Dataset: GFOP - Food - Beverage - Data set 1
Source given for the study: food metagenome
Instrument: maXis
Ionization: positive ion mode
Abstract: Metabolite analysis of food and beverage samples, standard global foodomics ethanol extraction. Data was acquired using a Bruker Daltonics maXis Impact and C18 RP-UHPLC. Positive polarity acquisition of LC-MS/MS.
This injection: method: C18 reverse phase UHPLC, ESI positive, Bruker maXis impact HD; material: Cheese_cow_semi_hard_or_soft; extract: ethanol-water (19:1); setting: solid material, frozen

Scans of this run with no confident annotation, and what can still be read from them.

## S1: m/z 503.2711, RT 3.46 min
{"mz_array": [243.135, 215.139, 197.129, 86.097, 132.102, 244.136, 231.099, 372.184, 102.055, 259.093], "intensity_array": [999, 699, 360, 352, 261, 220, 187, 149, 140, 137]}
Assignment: [M+H]+ of C22H38N4O9; a weak lead is CC(C)CC(N)C(=O)NC(CCC(=O)O)C(=O)NC(CCC(=O)O)C(=O)NC(CC(C)C)C(=O)O or something close to it. Likely class: Polypeptides. (p = 0.52).
Peaks:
- 86.097 C5H12N+
- 102.055 C4H8NO2+
- 132.102 C6H14NO2+
- 197.129 C10H17N2O2+
- 215.139 C10H19N2O3+
- 243.135 C11H19N2O4+
- 259.093 C10H15N2O6+
Possible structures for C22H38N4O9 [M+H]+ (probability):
- CC(C)CC(N)C(=O)NC(CCC(=O)O)C(=O)NC(CCC(=O)O)C(=O)NC(CC(C)C)C(=O)O (34%)
- something else (66%)

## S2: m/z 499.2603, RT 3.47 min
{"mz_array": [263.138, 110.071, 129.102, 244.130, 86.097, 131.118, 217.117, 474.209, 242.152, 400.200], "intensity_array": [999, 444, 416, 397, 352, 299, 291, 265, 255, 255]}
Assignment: Small ions: 131.118 C6H15N2O+, 129.102 C6H13N2O+, 110.071 C5H8N3+, 86.097 C5H12N+. Commonly read as 110.071 (histidine immonium), 86.097 (leucine or isoleucine immonium), though other structures fit. Formula: undetermined. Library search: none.

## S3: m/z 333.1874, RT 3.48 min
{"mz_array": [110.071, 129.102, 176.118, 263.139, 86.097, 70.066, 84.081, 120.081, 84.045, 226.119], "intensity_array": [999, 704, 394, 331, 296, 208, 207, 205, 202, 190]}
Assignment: Small ions: 129.102 C6H13N2O+, 120.081 C8H10N+, 110.071 C5H8N3+, 86.097 C5H12N+, 84.081 C5H10N+, 84.045 C4H6NO+. Commonly read as 120.081 (phenylalanine immonium), 110.071 (histidine immonium), 86.097 (leucine or isoleucine immonium), though other structures fit. Formula: undetermined. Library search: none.

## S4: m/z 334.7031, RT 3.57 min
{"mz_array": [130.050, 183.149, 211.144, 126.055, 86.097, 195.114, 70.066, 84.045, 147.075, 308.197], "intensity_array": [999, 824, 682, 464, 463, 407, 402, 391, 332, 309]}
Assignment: Small ions: 130.050 C5H8NO3+, 126.055 C6H8NO2+, 86.097 C5H12N+, 84.045 C4H6NO+. Commonly read as 86.097 (leucine or isoleucine immonium), 84.045 (glutamate or glutamine fragment), though other structures fit. Formula: undetermined. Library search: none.

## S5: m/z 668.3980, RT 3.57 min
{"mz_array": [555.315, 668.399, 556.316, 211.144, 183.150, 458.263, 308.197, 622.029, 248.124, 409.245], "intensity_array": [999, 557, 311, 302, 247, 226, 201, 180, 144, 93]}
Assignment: [M+H]+ of C31H53N7O9; a weak lead is CCC(C)C(N)C(=O)N1CCCC1C(=O)N1CCCC1C(=O)NC(CC(C)C)C(=O)NC(C(=O)NC(CCC(N)=O)C(=O)O)C(C)O or something close to it. Likely class: Polypeptides. (p = 0.52).
Peaks:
- 183.150 C10H19N2O+
- 211.144 C11H19N2O2+
- 248.124 C9H18N3O5+
- 308.197 C16H26N3O3+
- 409.245 C20H33N4O5+
- 555.315 C25H43N6O8+
- 668.399 precursor
Possible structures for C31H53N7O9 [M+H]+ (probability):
- CCC(C)C(N)C(=O)N1CCCC1C(=O)N1CCCC1C(=O)NC(CC(C)C)C(=O)NC(C(=O)NC(CCC(N)=O)C(=O)O)C(C)O (41%)
- CCC(C)C(N)C(=O)N1CCCC1C(=O)N1CCCC1C(=O)NC(C(=O)NC(C(=O)NC(CCC(N)=O)C(=O)O)C(C)O)C(C)CC (in silico) (4%)
- something else (55%)

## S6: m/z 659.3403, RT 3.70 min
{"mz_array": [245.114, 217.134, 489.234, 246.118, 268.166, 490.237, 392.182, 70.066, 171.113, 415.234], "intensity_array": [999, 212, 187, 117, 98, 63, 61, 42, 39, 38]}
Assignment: Likely CC(NC(=O)C(N)C(C)C)C(=O)N1CCCC1C(=O)NC(Cc1ccccc1)C(=O)N1CCCC1C(=O)NC(CCC(=O)O)C(=O)O or a close isomer (C32H46N6O9, [M+H]+). Likely class: Carboxylic acids and derivatives. (p = 0.80).
Peaks:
- 70.066 C4H8N+
- 217.134 C13H17N2O+
- 245.114 C10H17N2O5+
- 268.166 C13H22N3O3+
- 392.182 C19H26N3O6+
- 489.234 C24H33N4O7+
Possible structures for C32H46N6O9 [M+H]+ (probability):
- CC(NC(=O)C(N)C(C)C)C(=O)N1CCCC1C(=O)NC(Cc1ccccc1)C(=O)N1CCCC1C(=O)NC(CCC(=O)O)C(=O)O (80%)
- something else (20%)

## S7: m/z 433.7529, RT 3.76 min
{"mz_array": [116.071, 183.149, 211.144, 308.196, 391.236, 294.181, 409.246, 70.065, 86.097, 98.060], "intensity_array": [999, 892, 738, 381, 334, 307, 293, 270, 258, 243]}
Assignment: Small ions: 116.071 C5H10NO2+, 98.060 C5H8NO+, 86.097 C5H12N+, 70.065 C4H8N+. Commonly read as 86.097 (leucine or isoleucine immonium), 70.065 (proline immonium), though other structures fit. Formula: undetermined. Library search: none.

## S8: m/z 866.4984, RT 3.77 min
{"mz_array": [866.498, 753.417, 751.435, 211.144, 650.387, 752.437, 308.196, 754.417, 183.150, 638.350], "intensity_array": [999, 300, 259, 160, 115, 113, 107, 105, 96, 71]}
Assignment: [M+H]+ of C40H67N9O12; a weak lead is CCC(C)C(N)C(=O)N1CCCC1C(=O)N1CCCC1C(=O)NC(CC(C)C)C(=O)NC(C(=O)NC(CCC(N)=O)C(=O)NC(C(=O)N1CCCC1C(=O)O)C(C)O)C(C)O or something close to it. Likely class: Polypeptides. (p = 0.50).
Peaks:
- 183.150 C10H19N2O+
- 211.144 C11H19N2O2+
- 308.196 C16H26N3O3+
- 638.350 C29H48N7O9+
- 751.435 C35H59N8O10+
- 866.498 precursor
Possible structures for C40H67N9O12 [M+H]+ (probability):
- CCC(C)C(N)C(=O)N1CCCC1C(=O)N1CCCC1C(=O)NC(CC(C)C)C(=O)NC(C(=O)NC(CCC(N)=O)C(=O)NC(C(=O)N1CCCC1C(=O)O)C(C)O)C(C)O (10%)
- something else (90%)

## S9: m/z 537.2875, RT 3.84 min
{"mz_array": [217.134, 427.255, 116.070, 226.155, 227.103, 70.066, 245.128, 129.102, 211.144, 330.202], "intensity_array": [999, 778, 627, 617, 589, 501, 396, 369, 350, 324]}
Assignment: Small ions: 129.102 C6H13N2O+, 116.070 C5H10NO2+. Tentative formulas, best first: C21H41N6O10+, score 0.10. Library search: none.

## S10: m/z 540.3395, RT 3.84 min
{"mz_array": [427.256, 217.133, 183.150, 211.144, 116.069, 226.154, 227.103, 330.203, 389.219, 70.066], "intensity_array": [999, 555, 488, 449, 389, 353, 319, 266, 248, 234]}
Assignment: Tentative composition C26H46N5O7+. (p = 0.59).
Peaks:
- 183.150 C10H19N2O+
- 211.144 C11H19N2O2+
- 217.133 C13H17N2O+
- 226.154 C11H20N3O2+
- 227.103 C10H15N2O4+
- 330.203 C15H28N3O5+
- 389.219 C22H31NO5+•
- 427.256 C20H35N4O6+
Possible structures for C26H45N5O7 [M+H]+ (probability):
- CCC(C)C(N)C(=O)N1CCCC1C(=O)N1CCCC1C(=O)NC(C(=O)NC(C(=O)O)C(C)O)C(C)CC (in silico) (11%)
- CCC(C)C(N)C(=O)N1CCCC1C(=O)N1CCCC1C(=O)NC(CC(C)C)C(=O)NC(C(=O)O)C(C)O (4%)
- something else (85%)

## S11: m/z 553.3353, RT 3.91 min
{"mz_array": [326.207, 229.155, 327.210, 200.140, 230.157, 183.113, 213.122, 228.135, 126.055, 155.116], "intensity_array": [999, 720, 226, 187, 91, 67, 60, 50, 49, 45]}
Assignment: [M+H]+ of C26H44N6O7; a weak lead is CCC(C)C(NC(=O)C(N)CC(N)=O)C(=O)N1CCCC1C(=O)N1CCCC1C(=O)NC(CC(C)C)C(=O)O or something close to it. Likely class: Polypeptides. (p = 0.53).
Peaks:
- 126.055 C6H8NO2+
- 183.113 C9H15N2O2+
- 200.140 C9H18N3O2+
- 228.135 C10H18N3O3+
- 229.155 C11H21N2O3+
- 326.207 C16H28N3O4+
Possible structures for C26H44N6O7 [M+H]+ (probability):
- CCC(C)C(NC(=O)C(N)CC(N)=O)C(=O)N1CCCC1C(=O)N1CCCC1C(=O)NC(CC(C)C)C(=O)O (30%)
- CCC(C)C(NC(=O)C1CCCN1C(=O)C1CCCN1C(=O)C(NC(=O)C(N)CC(N)=O)C(C)CC)C(=O)O (in silico) (10%)
- something else (60%)

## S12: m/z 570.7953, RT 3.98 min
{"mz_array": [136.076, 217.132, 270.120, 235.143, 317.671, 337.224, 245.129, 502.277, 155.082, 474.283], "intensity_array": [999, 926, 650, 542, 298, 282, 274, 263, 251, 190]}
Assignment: Small ions: 136.076 C8H10NO+. Commonly read as 136.076 (tyrosine immonium), though other structures fit. Formula: undetermined. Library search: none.

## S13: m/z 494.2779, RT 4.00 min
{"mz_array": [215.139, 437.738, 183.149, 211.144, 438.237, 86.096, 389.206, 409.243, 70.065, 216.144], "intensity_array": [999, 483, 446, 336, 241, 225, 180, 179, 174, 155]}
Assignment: Small ions: 86.096 C5H12N+, 70.065 C4H8N+. Commonly read as 86.096 (leucine or isoleucine immonium), 70.065 (proline immonium), though other structures fit. Formula: undetermined. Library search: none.

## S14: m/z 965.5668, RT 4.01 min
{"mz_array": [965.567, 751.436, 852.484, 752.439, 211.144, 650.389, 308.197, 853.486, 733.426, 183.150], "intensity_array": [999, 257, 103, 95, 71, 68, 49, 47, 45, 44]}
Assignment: Ion C45H77N10O13+, likely [M+H]+ of C45H76N10O13; structure open. Likely class: Polypeptides. (p = 0.85).
Peaks:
- 183.150 C10H19N2O+
- 211.144 C11H19N2O2+
- 308.197 C16H26N3O3+
- 751.436 C35H59N8O10+
- 852.484 C39H66N9O12+
- 965.567 precursor
Possible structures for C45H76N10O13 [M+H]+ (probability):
- CCC(C)C(N)C(=O)N1CCCC1C(=O)N1CCCC1C(=O)NC(CC(C)C)C(=O)NC(C(=O)NC(CCC(N)=O)C(=O)NC(C(=O)N1CCCC1C(=O)NC(C(=O)O)C(C)C)C(C)O)C(C)O (51%)
- something else (49%)

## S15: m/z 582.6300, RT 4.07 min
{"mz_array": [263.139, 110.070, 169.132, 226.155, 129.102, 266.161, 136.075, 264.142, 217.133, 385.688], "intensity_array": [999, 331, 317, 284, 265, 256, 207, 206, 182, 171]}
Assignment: Small ions: 136.075 C8H10NO+, 129.102 C6H13N2O+. Commonly read as 136.075 (tyrosine immonium), though other structures fit. Formula: undetermined. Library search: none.

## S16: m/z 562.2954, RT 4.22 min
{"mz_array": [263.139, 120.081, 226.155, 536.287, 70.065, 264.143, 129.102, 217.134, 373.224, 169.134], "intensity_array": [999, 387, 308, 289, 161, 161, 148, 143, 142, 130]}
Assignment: Small ions: 169.134 C9H17N2O+, 120.081 C8H10N+, 70.065 C4H8N+. Commonly read as 120.081 (phenylalanine immonium), 70.065 (proline immonium), though other structures fit. Formula: undetermined. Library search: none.

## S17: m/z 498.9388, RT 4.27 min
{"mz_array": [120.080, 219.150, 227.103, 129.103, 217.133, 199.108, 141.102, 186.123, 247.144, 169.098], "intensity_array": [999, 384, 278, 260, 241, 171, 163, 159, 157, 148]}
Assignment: Small ions: 169.098 C8H13N2O2+, 141.102 C7H13N2O+, 129.103 C6H13N2O+. Formula: undetermined. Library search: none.

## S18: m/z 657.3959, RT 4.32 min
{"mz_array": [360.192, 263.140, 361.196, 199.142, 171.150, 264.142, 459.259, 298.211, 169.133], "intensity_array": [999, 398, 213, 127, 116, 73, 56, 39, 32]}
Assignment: Likely CC(C)C(N)C(=O)NC(C(=O)NC(C(=O)N1CCCC1C(=O)N1CCCC1C(=O)NC(Cc1ccccc1)C(=O)O)C(C)C)C(C)C or a close isomer (C34H52N6O7, [M+H]+). Likely class: Polypeptides. (p = 0.72).
Peaks:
- 171.150 C9H19N2O+
- 263.140 C14H19N2O3+
- 360.192 C19H26N3O4+
Possible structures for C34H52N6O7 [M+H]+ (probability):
- CC(C)C(N)C(=O)NC(C(=O)NC(C(=O)N1CCCC1C(=O)N1CCCC1C(=O)NC(Cc1ccccc1)C(=O)O)C(C)C)C(C)C (72%)
- something else (28%)

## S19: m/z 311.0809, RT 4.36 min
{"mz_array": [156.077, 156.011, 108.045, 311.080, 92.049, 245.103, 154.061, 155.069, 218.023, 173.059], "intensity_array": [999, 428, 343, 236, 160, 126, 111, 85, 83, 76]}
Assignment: Likely Sulfadimethoxine, COc1cc(NS(=O)(=O)c2ccc(N)cc2)nc(OC)n1 (C12H14N4O4S, [M+H]+). Likely class: Benzene and substituted derivatives. (p = 0.79).
Peaks:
- 92.049 C6H6N+
- 108.045 C6H6NO+
- 154.061 C6H8N3O2+
- 156.011 C6H6NO2S+
- 156.077 C6H10N3O2+
- 218.023 C6H8N3O4S+ (loss of C6H7N)
- 245.103 C12H13N4O2+ (loss of H2O2S)
- 311.080 precursor
Possible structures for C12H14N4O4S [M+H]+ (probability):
- Sulfadimethoxine, COc1cc(NS(=O)(=O)c2ccc(N)cc2)nc(OC)n1 (79%)
- sulphamoprine, COc1cc(OC)nc(NS(=O)(=O)c2ccc(N)cc2)n1 (9%)
- Sulfadoxine, COc1ncnc(NS(=O)(=O)c2ccc(N)cc2)c1OC (5%)
- something else (7%)

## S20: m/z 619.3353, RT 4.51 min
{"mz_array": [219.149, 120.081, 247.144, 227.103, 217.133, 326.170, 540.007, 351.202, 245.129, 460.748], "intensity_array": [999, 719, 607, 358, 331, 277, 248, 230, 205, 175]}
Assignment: Small ions: 120.081 C8H10N+. Commonly read as 120.081 (phenylalanine immonium), though other structures fit. Formula: undetermined. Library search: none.

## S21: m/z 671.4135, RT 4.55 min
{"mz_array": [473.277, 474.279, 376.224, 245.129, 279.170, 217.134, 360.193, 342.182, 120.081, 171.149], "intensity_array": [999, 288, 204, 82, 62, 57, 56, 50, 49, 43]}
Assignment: [M+H]+ of C35H54N6O7; a weak lead is CC(C)CC(NC(=O)C(Cc1ccccc1)NC(=O)C1CCCN1C(=O)C1CCCN1C(=O)C(NC(=O)C(N)C(C)C)C(C)C)C(=O)O or something close to it. Likely class: Polypeptides. (p = 0.58).
Peaks:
- 120.081 C8H10N+
- 171.149 C9H19N2O+
- 217.134 C13H17N2O+
- 245.129 C14H17N2O2+
- 279.170 C15H23N2O3+
- 342.182 C19H24N3O3+
- 376.224 C20H30N3O4+
- 473.277 C25H37N4O5+
Possible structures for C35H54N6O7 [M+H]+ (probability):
- CC(C)CC(NC(=O)C(Cc1ccccc1)NC(=O)C1CCCN1C(=O)C1CCCN1C(=O)C(NC(=O)C(N)C(C)C)C(C)C)C(=O)O (58%)
- CCC(C)C(NC(=O)C(Cc1ccccc1)NC(=O)C1CCCN1C(=O)C1CCCN1C(=O)C(NC(=O)C(N)C(C)C)C(C)C)C(=O)O (in silico) (5%)
- something else (37%)

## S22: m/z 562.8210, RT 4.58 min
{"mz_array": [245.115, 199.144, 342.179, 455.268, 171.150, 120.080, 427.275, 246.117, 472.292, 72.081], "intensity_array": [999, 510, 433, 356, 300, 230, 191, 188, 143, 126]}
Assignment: Small ions: 72.081 C4H10N+. Formula: undetermined. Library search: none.

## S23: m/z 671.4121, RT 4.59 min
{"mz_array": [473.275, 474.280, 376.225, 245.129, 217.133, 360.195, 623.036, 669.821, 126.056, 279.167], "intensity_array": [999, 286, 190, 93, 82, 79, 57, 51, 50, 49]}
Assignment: Ion formula C35H55N6O7+; adduct and structure open.

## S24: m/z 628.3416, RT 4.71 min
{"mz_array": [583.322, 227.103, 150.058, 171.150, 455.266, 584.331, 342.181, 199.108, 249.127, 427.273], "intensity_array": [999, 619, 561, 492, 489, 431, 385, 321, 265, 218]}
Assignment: Small ions: 171.150 C9H19N2O+. Formula: undetermined. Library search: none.

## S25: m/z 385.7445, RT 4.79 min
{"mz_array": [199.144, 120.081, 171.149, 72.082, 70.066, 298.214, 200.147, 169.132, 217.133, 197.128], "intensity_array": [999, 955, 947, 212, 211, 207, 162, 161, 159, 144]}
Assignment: Small ions: 171.149 C9H19N2O+, 120.081 C8H10N+. Commonly read as 120.081 (phenylalanine immonium), though other structures fit. Formula: undetermined. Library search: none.

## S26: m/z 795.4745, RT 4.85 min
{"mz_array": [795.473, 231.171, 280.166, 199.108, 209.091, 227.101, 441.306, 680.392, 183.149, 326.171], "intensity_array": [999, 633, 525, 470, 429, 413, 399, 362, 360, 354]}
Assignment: Formula: undetermined. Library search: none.

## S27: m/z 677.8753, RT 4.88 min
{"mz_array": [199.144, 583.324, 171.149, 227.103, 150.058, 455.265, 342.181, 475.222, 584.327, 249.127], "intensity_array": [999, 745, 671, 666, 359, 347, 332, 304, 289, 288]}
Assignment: Small ions: 171.149 C9H19N2O+. Formula: undetermined. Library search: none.

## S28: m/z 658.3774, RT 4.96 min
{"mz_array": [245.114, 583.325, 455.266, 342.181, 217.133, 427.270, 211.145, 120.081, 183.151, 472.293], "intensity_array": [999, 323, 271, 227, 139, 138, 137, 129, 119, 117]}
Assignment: Small ions: 120.081 C8H10N+. Formula: undetermined. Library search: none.

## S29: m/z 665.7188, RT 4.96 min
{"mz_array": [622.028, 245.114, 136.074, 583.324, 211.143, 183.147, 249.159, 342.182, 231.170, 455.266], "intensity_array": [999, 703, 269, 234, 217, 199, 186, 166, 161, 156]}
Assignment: Formula: undetermined. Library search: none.

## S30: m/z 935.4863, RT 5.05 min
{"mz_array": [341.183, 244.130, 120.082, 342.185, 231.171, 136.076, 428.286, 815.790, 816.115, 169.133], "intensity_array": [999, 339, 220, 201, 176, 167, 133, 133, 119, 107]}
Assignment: Small ions: 169.133 C9H17N2O+. Formula: undetermined. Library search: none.

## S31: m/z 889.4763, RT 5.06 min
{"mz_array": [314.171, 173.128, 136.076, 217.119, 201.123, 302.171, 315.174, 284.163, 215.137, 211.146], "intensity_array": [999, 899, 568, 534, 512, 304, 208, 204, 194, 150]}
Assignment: Small ions: 136.076 C8H10NO+. Commonly read as 136.076 (tyrosine immonium), though other structures fit. Formula: undetermined. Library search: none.

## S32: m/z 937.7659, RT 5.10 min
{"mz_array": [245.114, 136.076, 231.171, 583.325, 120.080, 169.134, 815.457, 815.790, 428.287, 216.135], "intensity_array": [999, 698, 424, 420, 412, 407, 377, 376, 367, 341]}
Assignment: Small ions: 169.134 C9H17N2O+, 136.076 C8H10NO+, 120.080 C8H10N+. Commonly read as 136.076 (tyrosine immonium), 120.080 (phenylalanine immonium), though other structures fit. Formula: undetermined. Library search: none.

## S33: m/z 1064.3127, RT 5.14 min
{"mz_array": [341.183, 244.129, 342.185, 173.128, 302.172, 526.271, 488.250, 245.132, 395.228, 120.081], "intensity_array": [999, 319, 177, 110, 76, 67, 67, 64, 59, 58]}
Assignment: Small ions: 173.128 C8H17N2O2+, 120.081 C8H10N+. Formula: undetermined. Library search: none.

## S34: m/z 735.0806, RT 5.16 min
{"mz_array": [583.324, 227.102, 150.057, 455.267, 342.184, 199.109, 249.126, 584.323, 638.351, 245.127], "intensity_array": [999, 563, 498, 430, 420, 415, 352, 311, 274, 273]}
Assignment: Formula: undetermined. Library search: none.
